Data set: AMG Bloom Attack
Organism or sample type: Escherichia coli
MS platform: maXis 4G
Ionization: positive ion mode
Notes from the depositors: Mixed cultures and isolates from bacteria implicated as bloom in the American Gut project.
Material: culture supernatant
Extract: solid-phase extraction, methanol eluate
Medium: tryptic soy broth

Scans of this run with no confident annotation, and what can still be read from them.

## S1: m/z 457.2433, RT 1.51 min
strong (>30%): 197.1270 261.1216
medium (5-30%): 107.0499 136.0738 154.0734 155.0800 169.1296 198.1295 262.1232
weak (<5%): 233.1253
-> Tentatively Mabetailiamide, CC(C)C1NC(=O)C2CCCN2C(=O)C(Cc2ccc(O)cc2)NC(=O)C2CCCN2C1=O or a related isomer (C24H32N4O5, [M+H]+). Class: Carboxylic acids and derivatives.
Possible structures for C24H32N4O5 [M+H]+ (probability): Mabetailiamide, CC(C)C1NC(=O)C2CCCN2C(=O)C(Cc2ccc(O)cc2)NC(=O)C2CCCN2C1=O (0.58); other (0.42)
Assigned peaks: 107.0499: C7H7O+; 155.0800: C7H11N2O2+; 197.1270: C10H17N2O2+; 261.1216: C14H17N2O3+ (C10H16N2O2 lost)

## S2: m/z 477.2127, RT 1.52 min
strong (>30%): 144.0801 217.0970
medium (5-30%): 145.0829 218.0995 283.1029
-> Ion formula probably C26H29N4O5+.
Assigned peaks: 144.0801: C10H10N+; 217.0970: C12H13N2O2+; 283.1029: C11H15N4O5+ (C15H14 lost)

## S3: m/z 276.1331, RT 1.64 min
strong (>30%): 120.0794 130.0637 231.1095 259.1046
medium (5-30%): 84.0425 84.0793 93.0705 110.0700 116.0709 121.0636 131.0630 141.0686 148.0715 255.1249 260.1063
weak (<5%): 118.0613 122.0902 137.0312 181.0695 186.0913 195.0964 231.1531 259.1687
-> Likely Cyclo(S-Phe-S-Gln), NC(=O)CCC1NC(=O)C(Cc2ccccc2)NC1=O or a close isomer (C14H17N3O3, [M+H]+).
Possible structures for C14H17N3O3 [M+H]+ (probability): Cyclo(S-Phe-S-Gln), NC(=O)CCC1NC(=O)C(Cc2ccccc2)NC1=O (0.71); other (0.29)
Assigned peaks: 84.0425: C4H6NO+ (C10H12N2O2 lost); 84.0793: C5H10N+ (C9H8N2O3 lost); 93.0705: C7H9+ (C7H9N3O3 lost); 110.0700: C5H8N3+ (C9H10O3 lost); 116.0709: C5H10NO2+ (C9H8N2O lost); 118.0613: C3H8N3O2+ (C11H10O lost); 120.0794: C8H10N+ (C6H8N2O3 lost); 121.0636: C8H9O+ (C6H9N3O2 lost); 130.0637: C9H8N+ (C5H10N2O3 lost); 141.0686: C11H9+ (C3H9N3O3 lost); 148.0715: C4H10N3O3+ (C10H8 lost); 186.0913: C12H12NO+ (C2H6N2O2 lost); 259.1046: C14H15N2O3+ (NH3 lost)

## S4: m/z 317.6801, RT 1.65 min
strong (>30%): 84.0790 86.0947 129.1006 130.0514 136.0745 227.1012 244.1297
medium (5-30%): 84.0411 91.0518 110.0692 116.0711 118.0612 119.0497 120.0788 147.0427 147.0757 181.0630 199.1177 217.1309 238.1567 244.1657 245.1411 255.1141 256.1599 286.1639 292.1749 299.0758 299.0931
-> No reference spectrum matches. Formula: undetermined. By mass alone: 116.0711 C5H10NO2+, 86.0947 C5H12N+, 84.0790 C5H10N+. Often a marker: 86.0947 (leucine or isoleucine immonium), 84.0790 (lysine or pipecolate immonium); isomers are possible.

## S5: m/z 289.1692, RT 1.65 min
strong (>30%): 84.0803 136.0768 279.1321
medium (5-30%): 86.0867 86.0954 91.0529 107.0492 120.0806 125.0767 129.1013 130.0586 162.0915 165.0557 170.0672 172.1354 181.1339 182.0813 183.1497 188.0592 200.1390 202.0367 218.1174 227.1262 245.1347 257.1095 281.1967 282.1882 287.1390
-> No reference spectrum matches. Formula: undetermined. By mass alone: 86.0954 C5H12N+, 84.0803 C5H10N+. Often a marker: 84.0803 (lysine or pipecolate immonium); isomers are possible.

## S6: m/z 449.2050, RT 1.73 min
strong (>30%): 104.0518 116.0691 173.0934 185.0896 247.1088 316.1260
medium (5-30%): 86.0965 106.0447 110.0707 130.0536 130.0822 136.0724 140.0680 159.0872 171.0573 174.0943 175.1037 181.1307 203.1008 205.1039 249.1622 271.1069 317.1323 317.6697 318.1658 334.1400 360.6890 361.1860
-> C18H33N4O7S+; most likely C18H32N4O7S as [M+H]+. No structure assigned.
Possible structures for C18H32N4O7S [M+H]+ (probability): CSCCC(NC(=O)C(NC(=O)C(N)C(C)O)C(C)O)C(=O)N1CCCC1C(=O)O (0.37); other (0.63)
Assigned peaks: 86.0965: C5H12N+; 104.0518: C4H10NS+; 110.0707: C5H8N3+; 159.0872: C5H11N4O2+; 171.0573: C7H11N2OS+; 173.0934: C7H13N2O3+; 181.1307: C5H17N4O3+; 203.1008: C8H15N2O4+; 247.1088: C10H19N2O3S+; 249.1622: C11H25N2O2S+

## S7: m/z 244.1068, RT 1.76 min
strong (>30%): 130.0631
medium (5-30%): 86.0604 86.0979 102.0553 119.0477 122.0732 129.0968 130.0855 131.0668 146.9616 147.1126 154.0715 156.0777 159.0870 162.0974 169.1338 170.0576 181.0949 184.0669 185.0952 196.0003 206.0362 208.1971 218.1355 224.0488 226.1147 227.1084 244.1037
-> Ion formula probably C13H14N3O2+. This scan alone may not settle the call.
Assigned peaks: 86.0604: C4H8NO+ (C9H6N2O lost); 102.0553: C4H8NO2+ (C9H6N2 lost); 130.0631: C9H8N+ (C4H6N2O2 lost); 156.0777: C6H10N3O2+ (C7H4 lost)

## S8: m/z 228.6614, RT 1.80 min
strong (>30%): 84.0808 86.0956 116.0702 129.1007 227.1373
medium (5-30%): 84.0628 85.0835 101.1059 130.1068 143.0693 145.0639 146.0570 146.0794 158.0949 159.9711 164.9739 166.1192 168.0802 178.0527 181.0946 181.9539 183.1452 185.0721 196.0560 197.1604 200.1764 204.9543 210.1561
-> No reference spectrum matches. Formula: undetermined.

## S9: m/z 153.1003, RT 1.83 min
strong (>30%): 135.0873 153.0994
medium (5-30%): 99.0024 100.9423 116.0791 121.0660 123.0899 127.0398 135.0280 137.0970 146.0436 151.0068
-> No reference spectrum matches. Ranked ion formulas (unconfirmed): C6H14N2NaO+ (score 0.14, explains 29%). Mass differences fit CH2O to 123.0899.

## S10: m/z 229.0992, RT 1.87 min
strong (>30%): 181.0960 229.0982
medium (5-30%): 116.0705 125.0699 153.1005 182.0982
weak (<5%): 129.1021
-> Tentatively cyclo(methionylpropyl), CSCCC1NC(=O)C2CCCN2C1=O or a related isomer (C10H16N2O2S, [M+H]+).
Possible structures for C10H16N2O2S [M+H]+ (probability): cyclo(methionylpropyl), CSCCC1NC(=O)C2CCCN2C1=O (0.59); other (0.41)
Assigned peaks: 116.0705: C5H10NO2+ (C5H7NS lost); 125.0699: C6H9N2O+ (C4H8OS lost); 129.1021: C6H13N2O+ (C4H4OS lost); 153.1005: C8H13N2O+ (C2H4OS lost); 181.0960: C9H13N2O2+ (CH4S lost); 229.0982: C10H17N2O2S+ (precursor)

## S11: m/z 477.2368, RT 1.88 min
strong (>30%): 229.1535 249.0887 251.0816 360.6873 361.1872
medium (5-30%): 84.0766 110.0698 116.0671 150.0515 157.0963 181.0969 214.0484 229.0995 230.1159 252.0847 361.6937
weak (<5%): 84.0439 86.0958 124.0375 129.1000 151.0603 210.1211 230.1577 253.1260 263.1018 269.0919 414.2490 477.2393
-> C20H37N4O7S+; most likely C20H36N4O7S as [M+H]+. No structure assigned. Class: Polypeptides. This scan alone may not settle the call.
Possible structures for C20H36N4O7S [M+H]+ (probability): CCC(C)C(NC(=O)C1CCCN1C(=O)C(CCS(C)=O)NC(=O)C(N)C(C)O)C(=O)O (in silico) (0.07); CC(C)CC(NC(=O)C1CCCN1C(=O)C(CCS(C)=O)NC(=O)C(N)C(C)O)C(=O)O (in silico) (0.03); other (0.90)
Assigned peaks: 84.0439: C4H6NO+; 86.0958: C5H12N+; 110.0698: C5H8N3+; 150.0515: C3H8N3O4+; 157.0963: C7H13N2O2+; 181.0969: C9H13N2O2+; 229.1535: C11H21N2O3+; 230.1159: C14H16NO2+; 477.2393: C20H37N4O7S+ (precursor)

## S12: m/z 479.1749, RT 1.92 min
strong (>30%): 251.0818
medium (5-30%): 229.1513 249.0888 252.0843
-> Tentatively cyclo(methionylpropyl), CSCCC1NC(=O)C2CCCN2C1=O or a related isomer (C10H16N2O2S, [2M+Na]+). This ion alone may not settle the call.
Assigned peaks: 229.1513: C9H22N2NaO3+

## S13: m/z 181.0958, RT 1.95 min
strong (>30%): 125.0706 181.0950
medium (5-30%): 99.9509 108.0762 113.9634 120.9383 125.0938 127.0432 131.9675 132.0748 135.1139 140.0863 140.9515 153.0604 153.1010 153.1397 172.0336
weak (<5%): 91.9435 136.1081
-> Ion formula C9H13N2O2+; adduct and structure open. This scan alone may not settle the call.

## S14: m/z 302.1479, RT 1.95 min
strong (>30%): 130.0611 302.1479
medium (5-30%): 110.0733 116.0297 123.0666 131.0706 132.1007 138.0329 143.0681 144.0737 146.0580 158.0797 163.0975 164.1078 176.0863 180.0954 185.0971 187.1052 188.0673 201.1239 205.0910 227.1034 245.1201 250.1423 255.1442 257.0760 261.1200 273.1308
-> Ion formula probably C16H20N3O3+. This scan alone may not settle the call.

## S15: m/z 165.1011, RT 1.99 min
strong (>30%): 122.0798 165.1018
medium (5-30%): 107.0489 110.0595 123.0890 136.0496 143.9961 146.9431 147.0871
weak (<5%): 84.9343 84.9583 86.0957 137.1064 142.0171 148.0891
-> Ion formula C9H13N2O+; adduct and structure open. This scan alone may not settle the call.

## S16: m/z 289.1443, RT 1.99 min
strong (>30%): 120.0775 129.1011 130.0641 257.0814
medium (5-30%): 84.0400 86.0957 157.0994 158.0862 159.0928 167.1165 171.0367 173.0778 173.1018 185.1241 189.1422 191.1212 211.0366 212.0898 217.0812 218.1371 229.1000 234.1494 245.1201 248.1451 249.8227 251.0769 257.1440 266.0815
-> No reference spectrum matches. Formula: undetermined. Mass differences fit C5H8O4 to 157.0994. By mass alone: 86.0957 C5H12N+. Often a marker: 86.0957 (leucine or isoleucine immonium); isomers are possible.

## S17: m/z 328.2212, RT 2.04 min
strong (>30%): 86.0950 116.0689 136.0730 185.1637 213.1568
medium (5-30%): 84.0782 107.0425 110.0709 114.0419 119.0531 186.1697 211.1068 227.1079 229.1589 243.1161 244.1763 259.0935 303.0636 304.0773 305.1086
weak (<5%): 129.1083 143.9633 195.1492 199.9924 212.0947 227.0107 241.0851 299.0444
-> C16H30N3O4+; most likely C16H29N3O4 as [M+H]+. No structure assigned. This scan alone may not settle the call.
Possible structures for C16H29N3O4 [M+H]+ (probability): Ile-Val-Pro, CCC(C)C(N)C(=O)NC(C(=O)N1CCCC1C(=O)O)C(C)C (0.12); Leu-Val-Pro, CC(C)CC(N)C(=O)NC(C(=O)N1CCCC1C(=O)O)C(C)C (0.11); Val-Ile-Pro, CCC(C)C(NC(=O)C(N)C(C)C)C(=O)N1CCCC1C(=O)O (0.08); Val-Leu-Pro, CC(C)CC(NC(=O)C(N)C(C)C)C(=O)N1CCCC1C(=O)O (0.08); other (0.61)
Assigned peaks: 86.0950: C5H12N+; 110.0709: C5H8N3+; 116.0689: C5H10NO2+; 185.1637: C10H21N2O+ (C6H9NO3 lost); 195.1492: C11H19N2O+ (C5H11NO3 lost); 211.1068: C10H15N2O3+ (C6H15NO lost)

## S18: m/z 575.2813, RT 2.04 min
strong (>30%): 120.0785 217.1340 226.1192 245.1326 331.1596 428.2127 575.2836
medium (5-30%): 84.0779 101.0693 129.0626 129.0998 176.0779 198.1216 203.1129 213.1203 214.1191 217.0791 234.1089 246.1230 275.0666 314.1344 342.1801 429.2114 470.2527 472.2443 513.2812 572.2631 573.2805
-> Tentatively NC(=O)CCC(NC(=O)C1CCCN1C(=O)C1CCCN1C(=O)C(N)Cc1ccccc1)C(=O)NC(CO)C(=O)O or a related isomer (C27H38N6O8, [M+H]+).
Possible structures for C27H38N6O8 [M+H]+ (probability): NC(=O)CCC(NC(=O)C1CCCN1C(=O)C1CCCN1C(=O)C(N)Cc1ccccc1)C(=O)NC(CO)C(=O)O (0.69); other (0.31)
Assigned peaks: 203.1129: C7H15N4O3+; 213.1203: C5H17N4O5+; 214.1191: C9H16N3O3+; 217.1340: C13H17N2O+; 226.1192: C10H16N3O3+; 234.1089: C8H16N3O5+; 246.1230: C13H16N3O2+; 314.1344: C13H20N3O6+; 342.1801: C19H24N3O3+; 472.2443: C25H34N3O6+ (C2H5N3O2 lost); 513.2812: C26H37N6O5+ (CH2O3 lost)

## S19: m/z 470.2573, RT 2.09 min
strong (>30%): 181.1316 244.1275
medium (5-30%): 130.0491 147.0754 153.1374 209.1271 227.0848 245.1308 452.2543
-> Ion formula probably C21H36N5O7+. This ion alone may not settle the call.
Assigned peaks: 130.0491: C5H8NO3+; 147.0754: C5H11N2O3+; 153.1374: C9H17N2+; 209.1271: C11H17N2O2+; 244.1275: C10H18N3O4+
